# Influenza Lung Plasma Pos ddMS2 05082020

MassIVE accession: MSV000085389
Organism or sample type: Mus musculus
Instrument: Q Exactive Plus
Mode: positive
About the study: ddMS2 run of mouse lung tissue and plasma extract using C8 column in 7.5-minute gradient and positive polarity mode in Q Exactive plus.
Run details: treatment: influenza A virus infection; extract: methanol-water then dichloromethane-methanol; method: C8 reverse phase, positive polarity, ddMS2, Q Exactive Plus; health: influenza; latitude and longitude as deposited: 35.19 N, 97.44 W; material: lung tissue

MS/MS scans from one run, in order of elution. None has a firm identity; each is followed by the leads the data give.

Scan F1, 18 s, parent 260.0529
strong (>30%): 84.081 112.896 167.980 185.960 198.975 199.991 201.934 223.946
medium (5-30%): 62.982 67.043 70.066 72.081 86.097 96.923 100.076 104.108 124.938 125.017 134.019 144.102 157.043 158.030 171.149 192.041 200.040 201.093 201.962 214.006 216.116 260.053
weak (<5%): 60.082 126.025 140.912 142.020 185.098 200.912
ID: Low-mass fragments fit 104.108 C5H14NO+, 100.076 C5H10NO+, 72.081 C4H10N+, 70.066 C4H8N+. No confident formula. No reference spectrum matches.

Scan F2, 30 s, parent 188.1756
strong (>30%): 72.082 [C4H10N+] 100.076 [C5H10NO+ loss of C4H12N2] 113.035 156.041
medium (5-30%): 56.966 84.081 [C5H10N+] 86.024 86.061 [C4H8NO+] 98.985 116.966 117.103 [C5H13N2O+ loss of C4H9N] 124.037 142.123 [C8H16NO+ loss of CH6N2] 145.061 164.960 171.149 [C9H19N2O+ loss of NH3] 174.004 188.177 [C9H22N3O+ (precursor)]
weak (<5%): 69.071 72.045 72.938 74.060 82.029 [C4H4NO+] 82.066 [C5H8N+] 84.045 [C4H6NO+] 86.097 96.045 [C5H6NO+ loss of C4H16N2] 98.061 113.000 128.035 128.071 130.086 142.032 142.086 143.118 150.946
ID: Likely formula C9H21N3O ([M+H]+, ion C9H22N3O+).
Ranked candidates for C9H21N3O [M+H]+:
0.22 N1-Acetylspermidine, CC(=O)NCCCNCCCCN
0.15 5-amino-N-(4-aminobutyl)pentanamide, NCCCCNC(=O)CCCCN
0.63 something else

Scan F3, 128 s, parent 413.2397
strong (>30%): 70.066 [C4H8N+] 74.061 [C3H8NO+] 86.097 [C5H12N+] 369.213 [C17H29N4O5+ loss of C2H4O]
medium (5-30%): 56.050 [C3H6N+] 72.081 [C4H10N+] 84.045 [C4H6NO+] 84.081 [C5H10N+] 98.061 [C5H8NO+] 102.055 [C4H8NO2+] 110.072 [C5H8N3+] 126.055 [C6H8NO2+] 127.087 [C6H11N2O+] 129.103 [C6H13N2O+] 136.062 [C4H10NO4+] 151.087 [C8H11N2O+] 153.102 [C8H13N2O+] 155.082 [C7H11N2O2+] 162.041 [C5H8NO5+] 169.097 [C8H13N2O2+] 171.113 [C8H15N2O2+] 181.097 [C9H13N2O2+] 187.108 [C8H15N2O3+] 199.108 [C9H15N2O3+] 221.093 [C11H13N2O3+] 256.129 [C11H18N3O4+] 281.100 282.145 [C13H20N3O4+] 310.140 [C14H20N3O5+] 395.230 [C19H31N4O5+ loss of H2O] 413.242 [C19H33N4O6+ (precursor)]
weak (<5%): 130.050 [C5H8NO3+] 139.087 [C7H11N2O+] 141.102 [C7H13N2O+] 264.134 268.167 [C13H22N3O3+]
ID: Ion formula probably C19H33N4O6+.

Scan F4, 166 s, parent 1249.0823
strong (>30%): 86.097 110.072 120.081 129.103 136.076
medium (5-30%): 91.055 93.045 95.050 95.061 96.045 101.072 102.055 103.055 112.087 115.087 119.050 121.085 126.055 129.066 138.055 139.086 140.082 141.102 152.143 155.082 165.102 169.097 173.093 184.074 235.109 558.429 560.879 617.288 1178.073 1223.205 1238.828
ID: Low-mass fragments fit 173.093 C7H13N2O3+, 155.082 C7H11N2O2+, 140.082 C6H10N3O+, 136.076 C8H10NO+, 129.103 C6H13N2O+, 129.066 C5H9N2O2+, 126.055 C6H8NO2+, 120.081 C8H10N+, 115.087 C5H11N2O+, 112.087 C5H10N3+, 110.072 C5H8N3+, 103.055 C8H7+, 102.055 C4H8NO2+, 101.072 C4H9N2O+, 96.045 C5H6NO+, 95.061 C5H7N2+, 95.050 C6H7O+, 93.045 C5H5N2+, 91.055 C7H7+, 86.097 C5H12N+. Often a marker: 136.076 (tyrosine immonium), 120.081 (phenylalanine immonium), 110.072 (histidine immonium); isomers are possible. No confident formula. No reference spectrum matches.

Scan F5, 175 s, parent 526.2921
strong (>30%): 62.061 [C2H8NO+] 67.055 [C5H7+] 79.055 [C6H7+] 91.055 [C7H7+] 385.274
medium (5-30%): 55.055 [C4H7+] 57.034 [C3H5O+] 57.071 [C4H9+] 69.071 [C5H9+] 81.071 [C6H9+] 86.097 [C5H12N+] 88.040 [C3H6NO2+] 93.071 [C7H9+] 95.086 [C7H11+] 98.985 [H4O4P+] 105.070 [C8H9+] 107.086 [C8H11+] 117.070 [C9H9+] 119.086 [C9H11+] 121.101 [C9H13+] 131.086 [C10H11+] 133.101 [C10H13+] 145.101 [C11H13+] 155.011 [C3H8O5P+] 173.022 [C3H10O6P+] 184.073 311.235 [C15H36O4P+] 341.305 354.280
weak (<5%): 95.050 [C6H7O+] 104.108 [C5H14NO+] 129.070 [C10H9+] 143.086 [C11H11+] 159.117 [C12H15+] 216.063 508.282
ID: Composition C27H45NO7P+; not identified further. Class: Glycerophospholipids.

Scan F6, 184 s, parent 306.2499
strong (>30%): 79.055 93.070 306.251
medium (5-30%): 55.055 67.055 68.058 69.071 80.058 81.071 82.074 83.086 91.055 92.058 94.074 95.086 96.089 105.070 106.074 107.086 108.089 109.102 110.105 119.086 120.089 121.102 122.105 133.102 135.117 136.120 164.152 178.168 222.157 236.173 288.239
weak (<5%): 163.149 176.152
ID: Low-mass fragments fit 105.070 C8H9+, 95.086 C7H11+, 93.070 C7H9+, 91.055 C7H7+, 83.086 C6H11+, 81.071 C6H9+, 79.055 C6H7+, 69.071 C5H9+, 67.055 C5H7+, 55.055 C4H7+. Often a marker: 91.055 (benzyl or tropylium); isomers are possible. No confident formula. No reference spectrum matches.

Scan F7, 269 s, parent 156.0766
strong (>30%): 58.066 [C3H8N+ loss of C3H2N2O2] 98.048 139.074 [C6H9N3O+•] 156.079
medium (5-30%): 57.071 [C4H9+ loss of C2HN3O2] 69.046 [C3H5N2+ loss of C3H5NO2] 72.081 [C4H10N+ loss of C2N2O2] 81.045 [C4H5N2+ loss of C2H5NO2] 83.050 [C5H7O+ loss of CH3N3O] 84.056 [C3H6N3+ loss of C3H4O2] 110.072 [C5H8N3+ loss of CH2O2] 112.087 [C5H10N3+ loss of CO2] 114.067 [C4H8N3O+ loss of C2H2O] 128.108
weak (<5%): 55.055 [C4H7+] 82.950 85.040 [C3H5N2O+ loss of C3H5NO] 86.061 [C4H8NO+ loss of C2H2N2O] 90.098 97.077 [C5H9N2+ loss of CHNO2] 109.869
ID: Likely formula C6H9N3O2 ([M+H]+, ion C6H10N3O2+).
Ranked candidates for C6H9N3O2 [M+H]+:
0.36 histidine, NC(Cc1c[nH]cn1)C(=O)O
0.64 something else
